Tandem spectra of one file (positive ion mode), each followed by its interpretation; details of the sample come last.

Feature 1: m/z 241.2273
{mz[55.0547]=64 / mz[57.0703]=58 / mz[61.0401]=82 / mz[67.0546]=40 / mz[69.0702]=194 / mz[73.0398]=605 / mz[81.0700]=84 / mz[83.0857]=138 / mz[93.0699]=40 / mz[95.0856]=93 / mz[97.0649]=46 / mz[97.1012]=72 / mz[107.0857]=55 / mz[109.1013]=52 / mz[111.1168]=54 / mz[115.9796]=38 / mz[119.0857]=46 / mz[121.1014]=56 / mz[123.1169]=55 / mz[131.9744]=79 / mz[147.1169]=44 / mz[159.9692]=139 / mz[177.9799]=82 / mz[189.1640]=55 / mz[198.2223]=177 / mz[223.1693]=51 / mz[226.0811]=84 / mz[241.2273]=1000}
Likely formula C14H28N2O ([M+H]+, ion C14H29N2O+). Elutes at 4.4 min.
Annotated peaks: m/z 55.0547 C4H7+; m/z 57.0703 C4H9+; m/z 67.0546 C5H7+; m/z 69.0702 C5H9+; m/z 73.0398 C2H5N2O+; m/z 81.0700 C6H9+; m/z 83.0857 C6H11+; m/z 93.0699 C7H9+; m/z 95.0856 C7H11+; m/z 97.0649 C6H9O+; m/z 97.1012 C7H13+; m/z 107.0857 C8H11+; m/z 109.1013 C8H13+; m/z 111.1168 C8H15+; m/z 119.0857 C9H11+; m/z 121.1014 C9H13+; m/z 123.1169 C9H15+; m/z 198.2223 C13H28N+ (HNCO lost); m/z 241.2273 C14H29N2O+ (precursor)
Candidates for C14H28N2O [M+H]+, with the chance of each: 5,5-dipentyl-1,3-diazinan-2-one, CCCCCC1(CCCCC)CNC(=O)NC1 (0.08); 4-undecylimidazolidin-2-one, CCCCCCCCCCCC1CNC(=O)N1 (0.08); none of these (0.84)

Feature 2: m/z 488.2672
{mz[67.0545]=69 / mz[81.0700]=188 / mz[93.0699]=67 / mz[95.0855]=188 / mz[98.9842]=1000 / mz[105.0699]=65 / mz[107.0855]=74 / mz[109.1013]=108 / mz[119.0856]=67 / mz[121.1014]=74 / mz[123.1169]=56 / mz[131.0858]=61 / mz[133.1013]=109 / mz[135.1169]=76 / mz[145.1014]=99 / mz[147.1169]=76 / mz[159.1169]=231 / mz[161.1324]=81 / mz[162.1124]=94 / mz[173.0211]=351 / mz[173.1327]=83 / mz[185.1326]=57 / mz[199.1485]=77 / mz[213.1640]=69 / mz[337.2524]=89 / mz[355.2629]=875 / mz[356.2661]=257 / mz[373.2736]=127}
Fragments with one fitting formula: 173.1327 C13H17+, 162.1124 C7H16NO3+, 161.1324 C12H17+, 159.1169 C12H15+, 147.1169 C11H15+, 145.1014 C11H13+, 135.1169 C10H15+, 133.1013 C10H13+, 131.0858 C10H11+, 123.1169 C9H15+, 121.1014 C9H13+, 119.0856 C9H11+, 109.1013 C8H13+, 107.0855 C8H11+, 105.0699 C8H9+, 95.0855 C7H11+, 93.0699 C7H9+, 81.0700 C6H9+, 67.0545 C5H7+. No formula scored well. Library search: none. Elutes at 4.5 min.

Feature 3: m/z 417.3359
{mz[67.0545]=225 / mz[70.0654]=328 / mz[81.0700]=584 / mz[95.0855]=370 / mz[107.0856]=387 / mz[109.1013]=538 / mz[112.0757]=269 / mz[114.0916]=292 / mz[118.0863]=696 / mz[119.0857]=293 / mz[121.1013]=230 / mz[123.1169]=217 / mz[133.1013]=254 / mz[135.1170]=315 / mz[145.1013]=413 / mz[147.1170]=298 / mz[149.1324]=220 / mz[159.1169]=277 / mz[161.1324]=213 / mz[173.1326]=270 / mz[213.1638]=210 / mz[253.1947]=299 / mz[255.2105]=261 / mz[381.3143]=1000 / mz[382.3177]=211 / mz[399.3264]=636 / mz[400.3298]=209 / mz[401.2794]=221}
Mass differences fit H2O to 399.3264, 2 H2O to 381.3143. Fragments with one fitting formula: 173.1326 C13H17+, 161.1324 C12H17+, 159.1169 C12H15+, 149.1324 C11H17+, 147.1170 C11H15+, 145.1013 C11H13+, 135.1170 C10H15+, 133.1013 C10H13+, 123.1169 C9H15+, 121.1013 C9H13+, 119.0857 C9H11+, 118.0863 C5H12NO2+, 114.0916 C6H12NO+, 112.0757 C6H10NO+, 109.1013 C8H13+, 107.0856 C8H11+, 95.0855 C7H11+, 81.0700 C6H9+, 70.0654 C4H8N+, 67.0545 C5H7+. No formula scored well. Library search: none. Elutes at 4.3 min.

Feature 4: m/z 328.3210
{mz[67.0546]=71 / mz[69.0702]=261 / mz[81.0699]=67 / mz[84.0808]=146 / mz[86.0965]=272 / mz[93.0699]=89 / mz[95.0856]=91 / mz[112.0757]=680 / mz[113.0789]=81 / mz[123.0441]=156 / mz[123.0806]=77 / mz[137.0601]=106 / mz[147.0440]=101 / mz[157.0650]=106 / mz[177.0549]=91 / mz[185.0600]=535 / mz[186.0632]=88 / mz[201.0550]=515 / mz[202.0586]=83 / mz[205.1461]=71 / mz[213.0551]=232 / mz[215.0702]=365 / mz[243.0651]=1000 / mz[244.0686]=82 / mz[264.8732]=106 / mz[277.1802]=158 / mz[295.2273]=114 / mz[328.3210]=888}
Ion formula probably C20H42NO2+. A better scan would help confirm this. Elutes at 4.4 min.

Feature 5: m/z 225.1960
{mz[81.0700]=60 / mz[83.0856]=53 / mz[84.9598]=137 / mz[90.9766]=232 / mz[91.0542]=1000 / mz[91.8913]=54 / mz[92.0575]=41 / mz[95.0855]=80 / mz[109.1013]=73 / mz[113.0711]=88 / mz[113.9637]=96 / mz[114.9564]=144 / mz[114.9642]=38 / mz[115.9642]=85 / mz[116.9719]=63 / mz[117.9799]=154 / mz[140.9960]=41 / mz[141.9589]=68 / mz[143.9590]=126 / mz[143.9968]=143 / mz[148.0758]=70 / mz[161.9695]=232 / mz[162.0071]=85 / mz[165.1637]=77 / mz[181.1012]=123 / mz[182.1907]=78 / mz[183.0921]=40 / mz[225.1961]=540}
Ion formula probably C13H25N2O+. This spectrum alone may not be enough to confirm it. Elutes at 4.5 min.

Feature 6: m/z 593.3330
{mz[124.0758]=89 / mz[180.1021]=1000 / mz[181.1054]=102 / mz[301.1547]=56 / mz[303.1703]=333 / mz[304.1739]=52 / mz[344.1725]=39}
Tentatively Urobilinogen, CCC1=C(C)C(Cc2[nH]c(Cc3[nH]c(CC4NC(=O)C(C)=C4CC)c(C)c3CCC(=O)O)c(CCC(=O)O)c2C)NC1=O (C33H44N4O6, [M+H]+). Class: Tetrapyrroles and derivatives. Elutes at 4.4 min.
Annotated peaks: m/z 124.0758 C7H10NO+; m/z 180.1021 C10H14NO2+; m/z 301.1547 C17H21N2O3+; m/z 303.1703 C17H23N2O3+
Candidates for C33H44N4O6 [M+H]+, with the chance of each: Urobilinogen, CCC1=C(C)C(Cc2[nH]c(Cc3[nH]c(CC4NC(=O)C(C)=C4CC)c(C)c3CCC(=O)O)c(CCC(=O)O)c2C)NC1=O (0.64); CCC1=C(C)C(Cc2[nH]c(Cc3[nH]c(CC4NC(=O)C(CC)=C4C)c(C)c3CCC(=O)O)c(CCC(=O)O)c2C)NC1=O (0.06); none of these (0.30)

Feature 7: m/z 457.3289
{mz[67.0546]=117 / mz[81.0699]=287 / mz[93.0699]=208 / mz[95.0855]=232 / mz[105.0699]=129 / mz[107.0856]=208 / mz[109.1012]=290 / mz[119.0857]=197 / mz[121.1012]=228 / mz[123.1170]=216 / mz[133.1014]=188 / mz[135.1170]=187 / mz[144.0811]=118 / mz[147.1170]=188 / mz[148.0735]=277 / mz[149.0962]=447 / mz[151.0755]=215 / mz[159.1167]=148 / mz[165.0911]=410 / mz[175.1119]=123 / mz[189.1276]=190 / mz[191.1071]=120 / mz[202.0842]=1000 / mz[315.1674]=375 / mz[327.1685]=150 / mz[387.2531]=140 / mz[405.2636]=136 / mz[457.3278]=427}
Ion formula probably C27H46NaO4+. Another ion of the same compound would help confirm this. Elutes at 4.6 min.
Annotated peaks: m/z 67.0546 C5H7+; m/z 81.0699 C6H9+; m/z 93.0699 C7H9+; m/z 95.0855 C7H11+; m/z 105.0699 C8H9+; m/z 107.0856 C8H11+; m/z 109.1012 C8H13+; m/z 119.0857 C9H11+; m/z 121.1012 C9H13+; m/z 123.1170 C9H15+; m/z 133.1014 C10H13+; m/z 135.1170 C10H15+; m/z 147.1170 C11H15+; m/z 149.0962 C10H13O+; m/z 151.0755 C9H11O2+; m/z 159.1167 C12H15+; m/z 165.0911 C10H13O2+; m/z 175.1119 C12H15O+; m/z 189.1276 C13H17O+; m/z 191.1071 C12H15O2+; m/z 457.3278 C27H46NaO4+ (precursor)

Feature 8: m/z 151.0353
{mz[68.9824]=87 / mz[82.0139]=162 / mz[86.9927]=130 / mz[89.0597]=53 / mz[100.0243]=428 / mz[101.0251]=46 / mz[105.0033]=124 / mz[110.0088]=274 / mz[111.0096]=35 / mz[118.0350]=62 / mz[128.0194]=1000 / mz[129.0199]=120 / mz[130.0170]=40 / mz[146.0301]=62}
Reads as magnesium adduct ion (MgC5H7N2O2+). Elutes at 4.4 min.

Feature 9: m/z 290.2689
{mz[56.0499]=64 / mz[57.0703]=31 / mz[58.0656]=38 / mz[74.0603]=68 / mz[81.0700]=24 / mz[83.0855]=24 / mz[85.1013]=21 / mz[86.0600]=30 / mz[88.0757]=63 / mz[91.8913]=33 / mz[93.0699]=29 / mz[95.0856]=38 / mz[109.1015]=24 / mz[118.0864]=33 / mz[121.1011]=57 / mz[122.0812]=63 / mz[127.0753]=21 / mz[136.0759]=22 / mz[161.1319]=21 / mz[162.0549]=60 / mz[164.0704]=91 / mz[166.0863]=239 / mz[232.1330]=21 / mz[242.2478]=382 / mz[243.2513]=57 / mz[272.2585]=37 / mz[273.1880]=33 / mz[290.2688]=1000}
Ion formula probably C16H36NO3+. Elutes at 4.3 min.
Annotated peaks: m/z 56.0499 C3H6N+; m/z 57.0703 C4H9+; m/z 58.0656 C3H8N+; m/z 74.0603 C3H8NO+; m/z 81.0700 C6H9+; m/z 83.0855 C6H11+; m/z 85.1013 C6H13+; m/z 86.0600 C4H8NO+; m/z 88.0757 C4H10NO+; m/z 93.0699 C7H9+; m/z 95.0856 C7H11+; m/z 109.1015 C8H13+; m/z 118.0864 C5H12NO2+; m/z 121.1011 C9H13+; m/z 122.0812 C4H12NO3+; m/z 127.0753 C7H11O2+; m/z 242.2478 C15H32NO+ (CH4O2 lost); m/z 272.2585 C16H34NO2+ (H2O lost); m/z 290.2688 C16H36NO3+ (precursor)
Candidates for C16H36NO3 [M]+, with the chance of each: dodecyl-hydroxy-bis(2-hydroxyethyl)azanium, CCCCCCCCCCCC[N+](O)(CCO)CCO (0.32); CCCCCCCCCCCC[N+](CO)(CO)CCO (in silico) (0.06); none of these (0.62)

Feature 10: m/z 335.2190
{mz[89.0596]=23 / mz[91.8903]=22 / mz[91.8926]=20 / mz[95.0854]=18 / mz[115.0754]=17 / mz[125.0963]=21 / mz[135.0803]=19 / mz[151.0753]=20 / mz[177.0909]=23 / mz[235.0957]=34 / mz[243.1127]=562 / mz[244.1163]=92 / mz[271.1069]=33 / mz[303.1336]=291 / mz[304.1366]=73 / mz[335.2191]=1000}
Ion formula probably C18H32NaO4+. A better scan would help confirm this. Elutes at 4.6 min.

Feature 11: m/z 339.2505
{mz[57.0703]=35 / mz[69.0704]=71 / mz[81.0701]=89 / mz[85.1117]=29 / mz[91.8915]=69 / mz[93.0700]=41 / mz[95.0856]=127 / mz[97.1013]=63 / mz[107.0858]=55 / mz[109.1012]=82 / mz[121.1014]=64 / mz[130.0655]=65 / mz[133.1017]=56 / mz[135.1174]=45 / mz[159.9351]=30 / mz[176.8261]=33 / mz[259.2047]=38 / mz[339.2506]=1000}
Ion formula probably C18H36NaO4+. Elutes at 4.6 min.
Annotated peaks: m/z 57.0703 C4H9+; m/z 69.0704 C5H9+; m/z 81.0701 C6H9+; m/z 93.0700 C7H9+; m/z 95.0856 C7H11+; m/z 97.1013 C7H13+; m/z 107.0858 C8H11+; m/z 109.1012 C8H13+; m/z 121.1014 C9H13+; m/z 133.1017 C10H13+; m/z 135.1174 C10H15+; m/z 339.2506 C18H36NaO4+ (precursor)
Candidates for C18H36O4 [M+Na]+, with the chance of each: 9,10-Dihydroxystearic acid, CCCCCCCCC(O)C(O)CCCCCCCC(=O)O (0.39); none of these (0.61)

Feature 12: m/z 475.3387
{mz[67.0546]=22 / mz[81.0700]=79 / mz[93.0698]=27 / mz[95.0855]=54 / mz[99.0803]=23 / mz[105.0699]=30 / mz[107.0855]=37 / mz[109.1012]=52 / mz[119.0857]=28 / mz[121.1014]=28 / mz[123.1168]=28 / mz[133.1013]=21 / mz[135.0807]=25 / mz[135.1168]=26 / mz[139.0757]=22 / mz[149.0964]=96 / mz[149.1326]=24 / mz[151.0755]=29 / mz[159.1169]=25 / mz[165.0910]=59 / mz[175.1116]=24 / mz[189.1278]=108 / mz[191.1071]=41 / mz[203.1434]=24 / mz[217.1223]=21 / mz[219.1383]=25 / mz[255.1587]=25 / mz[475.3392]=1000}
Likely formula C27H48O5 ([M+Na]+, ion C27H48NaO5+). Another ion of the same compound would help confirm this. Elutes at 4.3 min.
Annotated peaks: m/z 67.0546 C5H7+; m/z 81.0700 C6H9+; m/z 93.0698 C7H9+; m/z 95.0855 C7H11+; m/z 99.0803 C6H11O+; m/z 105.0699 C8H9+; m/z 107.0855 C8H11+; m/z 109.1012 C8H13+; m/z 119.0857 C9H11+; m/z 121.1014 C9H13+; m/z 123.1168 C9H15+; m/z 133.1013 C10H13+; m/z 135.0807 C9H11O+; m/z 135.1168 C10H15+; m/z 139.0757 C8H11O2+; m/z 149.0964 C10H13O+; m/z 149.1326 C11H17+; m/z 151.0755 C9H11O2+; m/z 159.1169 C12H15+; m/z 165.0910 C10H13O2+; m/z 175.1116 C12H15O+; m/z 189.1278 C13H17O+; m/z 191.1071 C12H15O2+; m/z 203.1434 C14H19O+; m/z 217.1223 C14H17O2+; m/z 219.1383 C14H19O2+; m/z 255.1587 C14H23O4+; m/z 475.3392 C27H48NaO5+ (precursor)

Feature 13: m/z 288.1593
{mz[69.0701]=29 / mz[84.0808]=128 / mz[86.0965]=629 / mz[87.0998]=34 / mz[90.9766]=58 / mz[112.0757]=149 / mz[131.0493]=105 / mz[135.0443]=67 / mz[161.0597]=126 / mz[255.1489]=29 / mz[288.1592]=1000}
Tentatively Piperanine, O=C(C=CCCc1ccc2c(c1)OCO2)N1CCCCC1 or a related isomer (C17H21NO3, [M+H]+). Class: Benzodioxoles. Elutes at 4.7 min.
Annotated peaks: m/z 69.0701 C5H9+; m/z 84.0808 C5H10N+; m/z 86.0965 C5H12N+; m/z 112.0757 C6H10NO+; m/z 131.0493 C9H7O+; m/z 135.0443 C8H7O2+; m/z 161.0597 C10H9O2+; m/z 288.1592 C17H22NO3+ (precursor)

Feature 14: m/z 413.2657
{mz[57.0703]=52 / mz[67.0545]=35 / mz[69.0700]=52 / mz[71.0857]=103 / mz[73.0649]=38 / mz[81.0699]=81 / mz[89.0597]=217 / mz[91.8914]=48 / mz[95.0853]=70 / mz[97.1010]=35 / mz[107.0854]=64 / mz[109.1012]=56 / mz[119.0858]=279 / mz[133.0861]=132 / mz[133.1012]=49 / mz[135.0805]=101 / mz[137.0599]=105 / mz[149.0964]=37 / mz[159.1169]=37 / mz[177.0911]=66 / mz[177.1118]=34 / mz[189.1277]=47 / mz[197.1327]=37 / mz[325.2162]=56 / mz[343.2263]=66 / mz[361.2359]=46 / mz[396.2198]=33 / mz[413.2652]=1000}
Fragments with one fitting formula: 159.1169 C12H15+, 149.0964 C10H13O+, 137.0599 C8H9O2+, 135.0805 C9H11O+, 133.1012 C10H13+, 133.0861 C6H13O3+, 119.0858 C9H11+, 109.1012 C8H13+, 107.0854 C8H11+, 97.1010 C7H13+, 95.0853 C7H11+, 89.0597 C4H9O2+, 81.0699 C6H9+, 73.0649 C4H9O+, 71.0857 C5H11+, 69.0700 C5H9+, 67.0545 C5H7+, 57.0703 C4H9+. No formula scored well. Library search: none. Elutes at 4.7 min.

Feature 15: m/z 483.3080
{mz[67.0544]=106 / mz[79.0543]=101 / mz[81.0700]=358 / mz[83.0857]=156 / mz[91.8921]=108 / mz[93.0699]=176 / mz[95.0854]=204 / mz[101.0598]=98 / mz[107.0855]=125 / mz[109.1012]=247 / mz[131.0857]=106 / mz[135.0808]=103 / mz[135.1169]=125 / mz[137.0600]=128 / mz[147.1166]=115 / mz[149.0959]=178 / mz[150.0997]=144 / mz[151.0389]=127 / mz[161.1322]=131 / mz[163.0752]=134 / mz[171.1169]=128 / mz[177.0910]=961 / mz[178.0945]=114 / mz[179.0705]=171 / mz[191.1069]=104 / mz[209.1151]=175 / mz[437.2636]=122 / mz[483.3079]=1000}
Fragments with one fitting formula: 171.1169 C13H15+, 161.1322 C12H17+, 149.0959 C10H13O+, 147.1166 C11H15+, 137.0600 C8H9O2+, 135.1169 C10H15+, 135.0808 C9H11O+, 131.0857 C10H11+, 109.1012 C8H13+, 107.0855 C8H11+, 101.0598 C5H9O2+, 95.0854 C7H11+, 93.0699 C7H9+, 83.0857 C6H11+, 81.0700 C6H9+, 79.0543 C6H7+, 67.0544 C5H7+. Candidate ion formulas, none certain: C25H43N2O7+ 0.09. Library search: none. Elutes at 4.7 min.

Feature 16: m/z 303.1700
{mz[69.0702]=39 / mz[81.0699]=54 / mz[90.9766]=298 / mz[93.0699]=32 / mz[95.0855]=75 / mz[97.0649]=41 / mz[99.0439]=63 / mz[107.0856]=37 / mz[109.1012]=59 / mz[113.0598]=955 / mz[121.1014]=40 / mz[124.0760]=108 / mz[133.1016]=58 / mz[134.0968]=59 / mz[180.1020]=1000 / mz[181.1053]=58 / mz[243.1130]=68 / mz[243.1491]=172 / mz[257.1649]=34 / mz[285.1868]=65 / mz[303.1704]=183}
Ion formula probably C17H23N2O3+. A better scan would help confirm this. Elutes at 4.3 min.
Annotated peaks: m/z 81.0699 C6H9+; m/z 95.0855 C7H11+; m/z 97.0649 C6H9O+; m/z 99.0439 C5H7O2+; m/z 109.1012 C8H13+; m/z 113.0598 C6H9O2+; m/z 121.1014 C9H13+; m/z 124.0760 C7H10NO+; m/z 133.1016 C10H13+; m/z 134.0968 C9H12N+; m/z 180.1020 C10H14NO2+; m/z 243.1130 C14H15N2O2+ (C3H8O lost); m/z 243.1491 C15H19N2O+ (C2H4O2 lost); m/z 303.1704 C17H23N2O3+ (precursor)

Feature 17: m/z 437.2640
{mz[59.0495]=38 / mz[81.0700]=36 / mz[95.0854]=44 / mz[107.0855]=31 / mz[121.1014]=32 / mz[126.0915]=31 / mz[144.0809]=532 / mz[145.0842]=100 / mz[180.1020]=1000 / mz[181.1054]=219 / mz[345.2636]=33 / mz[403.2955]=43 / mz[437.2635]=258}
Fragments with one fitting formula: 144.0809 C10H10N+. Candidate ion formulas, none certain: C23H37N2O6+ 0.23. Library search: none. Elutes at 4.6 min.

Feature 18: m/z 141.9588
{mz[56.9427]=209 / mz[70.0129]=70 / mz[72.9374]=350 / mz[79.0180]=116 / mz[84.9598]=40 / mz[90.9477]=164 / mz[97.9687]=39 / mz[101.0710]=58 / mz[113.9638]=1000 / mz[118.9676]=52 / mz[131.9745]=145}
Reads as inorganic or metal-containing ion. Elutes at 4.4 min.

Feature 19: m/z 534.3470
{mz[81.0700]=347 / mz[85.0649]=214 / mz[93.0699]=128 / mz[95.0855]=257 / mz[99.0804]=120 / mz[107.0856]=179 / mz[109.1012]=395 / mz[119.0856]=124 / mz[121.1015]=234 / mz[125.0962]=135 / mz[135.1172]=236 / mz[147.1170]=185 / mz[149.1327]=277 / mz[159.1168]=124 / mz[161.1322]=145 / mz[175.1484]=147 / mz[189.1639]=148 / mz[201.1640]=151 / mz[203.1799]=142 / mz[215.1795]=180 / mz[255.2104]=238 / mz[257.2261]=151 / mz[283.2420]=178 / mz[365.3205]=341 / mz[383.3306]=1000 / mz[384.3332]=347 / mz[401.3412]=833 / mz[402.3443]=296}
Likely formula C27H48O7S ([M+NH4]+, ion C27H52NO7S+). Class: Steroids and steroid derivatives. Elutes at 4.4 min.
Annotated peaks: m/z 81.0700 C6H9+; m/z 85.0649 C5H9O+; m/z 93.0699 C7H9+; m/z 95.0855 C7H11+; m/z 99.0804 C6H11O+; m/z 107.0856 C8H11+; m/z 109.1012 C8H13+; m/z 119.0856 C9H11+; m/z 121.1015 C9H13+; m/z 125.0962 C8H13O+; m/z 135.1172 C10H15+; m/z 147.1170 C11H15+; m/z 149.1327 C11H17+; m/z 159.1168 C12H15+; m/z 161.1322 C12H17+; m/z 175.1484 C13H19+; m/z 189.1639 C14H21+; m/z 201.1640 C15H21+; m/z 203.1799 C15H23+; m/z 215.1795 C16H23+; m/z 255.2104 C19H27+; m/z 257.2261 C19H29+; m/z 283.2420 C21H31+

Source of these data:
Source: Homo sapiens
Acquired on: Q Exactive
Study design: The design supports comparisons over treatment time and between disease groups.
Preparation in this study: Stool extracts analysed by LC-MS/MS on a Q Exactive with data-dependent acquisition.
Clinical group: Crohn's disease
Material: feces
Time: week 3
Title: Untargeted Metabolomics Samples UCSD
